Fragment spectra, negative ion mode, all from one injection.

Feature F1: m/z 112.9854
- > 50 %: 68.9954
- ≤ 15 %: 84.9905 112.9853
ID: Likely Trifluoroacetic acid, O=C(O)C(F)(F)F (C2HF3O2, [M-H]-). Likely class: Carboxylic acids and derivatives. Retention 7.9 min. CE 35.
Candidates for C2HF3O2 [M-H]-, with the chance of each: Trifluoroacetic acid, O=C(O)C(F)(F)F, p=0.81 | none of these, p=0.19
Peak assignments: 68.9954 = CF3- (CO2 lost) | 84.9905 = CF3O- (CO lost) | 112.9853 = precursor

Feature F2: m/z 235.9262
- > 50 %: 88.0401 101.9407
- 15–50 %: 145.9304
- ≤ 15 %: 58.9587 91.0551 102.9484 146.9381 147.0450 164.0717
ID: Reads as inorganic or metal-containing ion. The spectrum may be mixed. Retention 8.0 min. CE 35.

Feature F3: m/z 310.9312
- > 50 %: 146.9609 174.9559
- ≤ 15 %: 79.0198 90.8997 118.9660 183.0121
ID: Reads as inorganic or metal-containing ion. Retention 8.0 min. CE 35.

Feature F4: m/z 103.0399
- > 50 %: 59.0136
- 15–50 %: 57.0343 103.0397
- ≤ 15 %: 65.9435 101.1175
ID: Tentative composition C4H7O3-. Retention 7.9 min. CE 35.
Peak assignments: 57.0343 = C3H5O- (CH2O2 lost) | 59.0136 = C2H3O2- (C2H4O lost) | 103.0397 = precursor

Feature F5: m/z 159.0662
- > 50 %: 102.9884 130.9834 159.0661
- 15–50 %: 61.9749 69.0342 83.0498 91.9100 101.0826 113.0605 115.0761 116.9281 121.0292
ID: Tentative composition C7H11O4-. Some main peaks are unassigned, so the spectrum may be mixed. Retention 8.0 min. CE 35.

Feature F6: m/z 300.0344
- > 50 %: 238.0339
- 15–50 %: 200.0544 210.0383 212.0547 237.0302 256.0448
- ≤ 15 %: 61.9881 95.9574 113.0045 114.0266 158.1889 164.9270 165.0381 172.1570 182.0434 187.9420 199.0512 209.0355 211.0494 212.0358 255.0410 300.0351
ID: Ion formula C14H7N2O6-; adduct and structure open. What was isolated is the M+1 isotope of that ion. Retention 7.9 min. CE 35.

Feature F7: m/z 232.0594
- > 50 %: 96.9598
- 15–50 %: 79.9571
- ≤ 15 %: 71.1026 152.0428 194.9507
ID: Reads as inorganic or metal-containing ion. Retention 8.0 min. CE 35.

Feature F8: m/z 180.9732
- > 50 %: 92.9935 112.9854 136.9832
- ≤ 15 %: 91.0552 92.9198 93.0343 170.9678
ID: Tentatively Trifluoroacetic acid, O=C(O)C(F)(F)F (C2HF3O2, [M-H+HCOONa]-). Another ion of the same compound would help confirm this. The spectrum may be mixed. Retention 7.9 min. CE 35.
Peak assignments: 112.9854 = C2F3O2- (CHNaO2 lost) | 136.9832 = C2HF3NaO2- (CO2 lost)

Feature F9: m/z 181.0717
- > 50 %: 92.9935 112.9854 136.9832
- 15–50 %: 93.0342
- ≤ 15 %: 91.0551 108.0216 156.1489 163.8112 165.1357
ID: Tentative composition C6H13O6-. Some main peaks are unassigned, so the spectrum may be mixed. Retention 7.9 min. CE 35.

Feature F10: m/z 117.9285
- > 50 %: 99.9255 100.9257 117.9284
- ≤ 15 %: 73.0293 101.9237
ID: Reads as inorganic or metal-containing ion. Retention 7.9 min. CE 35.

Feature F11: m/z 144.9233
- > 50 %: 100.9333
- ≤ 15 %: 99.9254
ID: Reads as inorganic or metal-containing ion. Retention 7.9 min. CE 35.

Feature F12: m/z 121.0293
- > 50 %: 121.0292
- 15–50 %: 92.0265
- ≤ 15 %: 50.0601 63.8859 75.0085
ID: Tentative composition C7H5O2-. Retention 7.9 min. CE 35.
Candidates for C7H6O2 [M-H]-, with the chance of each: 4-hydroxybenzaldehyde, O=Cc1ccc(O)cc1, p=0.36 | none of these, p=0.64
Peak assignments: 92.0265 = C6H4O-• | 121.0292 = precursor

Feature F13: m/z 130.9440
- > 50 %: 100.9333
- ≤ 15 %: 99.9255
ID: Reads as inorganic or metal-containing ion. Retention 7.9 min. CE 35.

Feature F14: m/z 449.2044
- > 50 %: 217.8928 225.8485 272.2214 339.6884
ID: Ion formula C21H29N4O7-; adduct and structure open. This scan alone may not settle the call. Some main peaks are unassigned, so the spectrum may be mixed. Retention 8.0 min. CE 35.

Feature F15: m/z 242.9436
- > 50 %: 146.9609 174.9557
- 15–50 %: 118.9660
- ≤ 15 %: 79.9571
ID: Reads as inorganic or metal-containing ion. This scan alone may not settle the call. Retention 8.0 min. CE 35.

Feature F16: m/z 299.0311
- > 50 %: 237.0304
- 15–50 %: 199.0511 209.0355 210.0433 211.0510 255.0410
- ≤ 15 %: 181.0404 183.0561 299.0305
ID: Tentatively Cinnabarinic acid, Nc1c(C(=O)O)c2nc3c(C(=O)O)cccc3oc-2cc1=O (C14H8N2O6, [M-H]-). Likely class: Diazanaphthalenes. Retention 7.9 min. CE 35.
Candidates for C14H8N2O6 [M-H]-, with the chance of each: Cinnabarinic acid, Nc1c(C(=O)O)c2nc3c(C(=O)O)cccc3oc-2cc1=O, p=0.51 | none of these, p=0.49
Peak assignments: 183.0561 = C11H7N2O- (C3O5 lost) | 199.0511 = C11H7N2O2- (C3O4 lost) | 211.0510 = C12H7N2O2- (C2O4 lost) | 255.0410 = C13H7N2O4- (CO2 lost) | 299.0305 = precursor

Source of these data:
Species: Homo sapiens
Mass spectrometer: Thermo Fusion Tribrid Orbitrap
Material: colon biopsy
Clinical group: ulcerative colitis
Treatment: before FMT-AID
Run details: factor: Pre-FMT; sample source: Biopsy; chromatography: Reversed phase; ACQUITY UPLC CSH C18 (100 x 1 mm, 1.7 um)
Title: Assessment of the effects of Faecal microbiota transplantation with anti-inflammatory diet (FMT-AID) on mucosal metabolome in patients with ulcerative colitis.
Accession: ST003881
